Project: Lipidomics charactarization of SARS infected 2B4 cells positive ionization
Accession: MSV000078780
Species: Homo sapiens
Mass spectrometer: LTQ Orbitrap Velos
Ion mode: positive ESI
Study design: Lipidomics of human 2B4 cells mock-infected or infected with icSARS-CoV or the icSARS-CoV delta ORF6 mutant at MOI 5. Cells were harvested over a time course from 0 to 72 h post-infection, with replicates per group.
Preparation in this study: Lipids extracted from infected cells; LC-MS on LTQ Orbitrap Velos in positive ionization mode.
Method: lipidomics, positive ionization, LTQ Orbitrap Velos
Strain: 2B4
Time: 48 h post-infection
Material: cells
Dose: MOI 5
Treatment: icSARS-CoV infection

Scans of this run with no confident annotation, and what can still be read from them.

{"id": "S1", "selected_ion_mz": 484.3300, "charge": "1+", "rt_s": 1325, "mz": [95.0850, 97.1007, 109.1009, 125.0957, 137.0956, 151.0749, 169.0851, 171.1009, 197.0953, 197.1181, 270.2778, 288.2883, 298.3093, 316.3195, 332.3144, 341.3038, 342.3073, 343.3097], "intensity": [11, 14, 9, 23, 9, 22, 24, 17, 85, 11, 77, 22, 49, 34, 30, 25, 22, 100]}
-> Small ions: 171.1009 C9H15O3+, 137.0956 C9H13O+, 125.0957 C8H13O+, 109.1009 C8H13+, 97.1007 C7H13+, 95.0850 C7H11+.

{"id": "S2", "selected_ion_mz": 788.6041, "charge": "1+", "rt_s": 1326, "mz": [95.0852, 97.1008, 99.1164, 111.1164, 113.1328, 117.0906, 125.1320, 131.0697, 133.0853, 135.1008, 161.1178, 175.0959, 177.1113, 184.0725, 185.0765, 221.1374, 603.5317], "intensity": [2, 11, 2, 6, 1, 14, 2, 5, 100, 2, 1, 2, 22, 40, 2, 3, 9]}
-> Small ions: 133.0853 C6H13O3+, 117.0906 C6H13O2+, 111.1164 C8H15+, 97.1008 C7H13+. Commonly read as 133.0853 (polyethylene glycol unit), though other structures fit.

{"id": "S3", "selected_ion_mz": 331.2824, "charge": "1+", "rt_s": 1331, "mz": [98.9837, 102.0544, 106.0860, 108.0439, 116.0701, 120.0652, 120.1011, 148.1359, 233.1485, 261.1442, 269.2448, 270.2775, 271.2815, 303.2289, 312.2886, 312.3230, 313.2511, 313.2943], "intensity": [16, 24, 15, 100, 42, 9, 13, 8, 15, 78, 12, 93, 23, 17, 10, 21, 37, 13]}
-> Ion formula probably C19H39O4+. This scan alone may not settle the call.

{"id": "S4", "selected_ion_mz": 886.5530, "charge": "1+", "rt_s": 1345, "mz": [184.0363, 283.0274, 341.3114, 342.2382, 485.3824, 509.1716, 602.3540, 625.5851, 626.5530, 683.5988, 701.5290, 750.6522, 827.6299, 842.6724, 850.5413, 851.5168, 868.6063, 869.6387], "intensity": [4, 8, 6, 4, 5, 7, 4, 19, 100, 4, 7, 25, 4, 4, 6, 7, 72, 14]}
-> Ion formula probably C50H81NO10P+. This scan alone may not settle the call.

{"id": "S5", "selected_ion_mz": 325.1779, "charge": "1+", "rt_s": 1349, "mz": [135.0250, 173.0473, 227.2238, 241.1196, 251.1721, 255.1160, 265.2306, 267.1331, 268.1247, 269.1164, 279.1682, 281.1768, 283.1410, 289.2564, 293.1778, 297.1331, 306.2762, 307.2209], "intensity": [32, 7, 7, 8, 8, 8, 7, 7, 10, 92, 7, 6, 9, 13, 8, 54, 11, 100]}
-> Ion formula probably C21H25O3+. Some main peaks are unassigned, so the spectrum may be mixed.

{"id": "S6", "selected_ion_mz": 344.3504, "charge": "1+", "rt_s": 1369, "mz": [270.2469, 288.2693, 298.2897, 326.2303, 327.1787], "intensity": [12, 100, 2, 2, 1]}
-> Ion formula C21H46NO2+; adduct and structure open. This scan alone may not settle the call. Some main peaks are unassigned, so the spectrum may be mixed.

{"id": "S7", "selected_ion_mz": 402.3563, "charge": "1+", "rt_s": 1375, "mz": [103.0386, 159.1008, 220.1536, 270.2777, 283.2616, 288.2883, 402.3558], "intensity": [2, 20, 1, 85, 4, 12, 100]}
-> Ion formula probably C23H48NO4+.
Peak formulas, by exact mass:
m/z 159.1008 C8H15O3+
m/z 270.2777 C17H36NO+
m/z 283.2616 C18H35O2+
m/z 288.2883 C17H38NO2+
m/z 402.3558 C23H48NO4+ (precursor)

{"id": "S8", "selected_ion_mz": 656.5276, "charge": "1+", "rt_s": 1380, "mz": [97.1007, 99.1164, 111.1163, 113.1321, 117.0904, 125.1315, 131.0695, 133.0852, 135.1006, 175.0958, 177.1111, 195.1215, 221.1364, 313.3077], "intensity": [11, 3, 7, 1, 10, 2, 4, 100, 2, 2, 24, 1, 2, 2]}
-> [M+NH4]+ of C34H70O10; a weak lead is CCCCCCCCCCCCCCCCOCCOCCOCCOCCOCCOCCOCCOCCOCCO or something close to it.
Chance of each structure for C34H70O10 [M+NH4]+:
CCCCCCCCCCCCCCCCOCCOCCOCCOCCOCCOCCOCCOCCOCCO, p=63%
other, p=37%
Peak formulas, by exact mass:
m/z 97.1007 C7H13+
m/z 111.1163 C8H15+
m/z 117.0904 C6H13O2+

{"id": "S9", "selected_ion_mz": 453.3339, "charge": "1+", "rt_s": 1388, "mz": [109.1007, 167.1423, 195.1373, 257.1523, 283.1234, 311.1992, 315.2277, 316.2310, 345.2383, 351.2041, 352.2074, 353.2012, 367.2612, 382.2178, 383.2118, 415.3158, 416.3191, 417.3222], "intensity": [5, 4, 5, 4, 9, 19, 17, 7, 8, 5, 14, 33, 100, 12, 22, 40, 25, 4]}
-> Ion formula probably C30H45O3+.

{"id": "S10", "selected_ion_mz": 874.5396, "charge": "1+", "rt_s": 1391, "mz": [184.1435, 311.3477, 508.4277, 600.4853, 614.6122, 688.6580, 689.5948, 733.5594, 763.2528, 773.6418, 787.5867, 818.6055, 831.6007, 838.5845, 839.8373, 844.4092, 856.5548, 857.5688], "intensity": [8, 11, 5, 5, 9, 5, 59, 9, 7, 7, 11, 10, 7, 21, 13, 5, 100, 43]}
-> Ion formula probably C45H81NO13P+. Another ion of the same compound would help confirm this. Some main peaks are unassigned, so the spectrum may be mixed.

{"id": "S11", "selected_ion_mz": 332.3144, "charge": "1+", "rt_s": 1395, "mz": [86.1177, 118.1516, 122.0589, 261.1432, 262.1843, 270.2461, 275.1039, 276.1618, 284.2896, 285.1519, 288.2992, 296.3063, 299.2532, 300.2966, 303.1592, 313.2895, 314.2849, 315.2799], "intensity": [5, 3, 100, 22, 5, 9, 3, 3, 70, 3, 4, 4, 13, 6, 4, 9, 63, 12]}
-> Ion formula probably C19H42NO3+. This scan alone may not settle the call.

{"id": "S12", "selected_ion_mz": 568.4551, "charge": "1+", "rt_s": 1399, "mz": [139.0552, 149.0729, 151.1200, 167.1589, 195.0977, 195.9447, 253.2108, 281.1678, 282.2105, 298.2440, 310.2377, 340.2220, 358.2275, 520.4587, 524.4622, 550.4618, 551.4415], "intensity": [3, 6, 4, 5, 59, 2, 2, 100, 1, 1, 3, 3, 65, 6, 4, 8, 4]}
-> Ion formula probably C33H62NO6+. This scan alone may not settle the call. Some main peaks are unassigned, so the spectrum may be mixed.

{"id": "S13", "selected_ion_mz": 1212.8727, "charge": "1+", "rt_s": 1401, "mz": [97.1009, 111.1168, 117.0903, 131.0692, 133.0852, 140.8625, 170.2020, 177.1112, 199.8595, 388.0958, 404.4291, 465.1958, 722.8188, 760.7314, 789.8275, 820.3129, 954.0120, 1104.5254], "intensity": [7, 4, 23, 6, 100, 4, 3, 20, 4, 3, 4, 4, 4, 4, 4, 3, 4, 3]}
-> C60H126NO22+; most likely C60H122O22 as [M+NH4]+. No structure assigned.
Chance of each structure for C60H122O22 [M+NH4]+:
CCCCCCCCCCCCCCCCCCOCCOCCOCCOCCOCCOCCOCCOCCOCCOCCOCCOCCOCCOCCOCCOCCOCCOCCOCCOCCOCCO, p=49%
other, p=51%
Peak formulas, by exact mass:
m/z 97.1009 C7H13+
m/z 111.1168 C8H15+
m/z 117.0903 C6H13O2+
m/z 131.0692 C6H11O3+
m/z 133.0852 C6H13O3+
m/z 177.1112 C8H17O4+
m/z 465.1958 C20H33O12+

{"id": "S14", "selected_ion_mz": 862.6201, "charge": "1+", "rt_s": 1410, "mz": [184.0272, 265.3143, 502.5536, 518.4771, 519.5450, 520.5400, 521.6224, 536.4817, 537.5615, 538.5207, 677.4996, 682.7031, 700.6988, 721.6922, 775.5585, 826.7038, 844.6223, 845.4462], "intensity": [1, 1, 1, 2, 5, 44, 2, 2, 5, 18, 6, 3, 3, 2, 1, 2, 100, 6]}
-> Ion formula probably C46H88NO13+. This scan alone may not settle the call.

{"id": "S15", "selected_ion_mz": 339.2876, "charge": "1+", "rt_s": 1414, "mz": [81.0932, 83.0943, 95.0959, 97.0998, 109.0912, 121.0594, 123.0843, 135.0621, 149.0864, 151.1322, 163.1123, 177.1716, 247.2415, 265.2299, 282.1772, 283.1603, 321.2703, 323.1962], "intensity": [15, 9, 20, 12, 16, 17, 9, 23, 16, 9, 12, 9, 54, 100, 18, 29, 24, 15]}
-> Ion formula probably C21H39O3+. Some main peaks are unassigned, so the spectrum may be mixed.
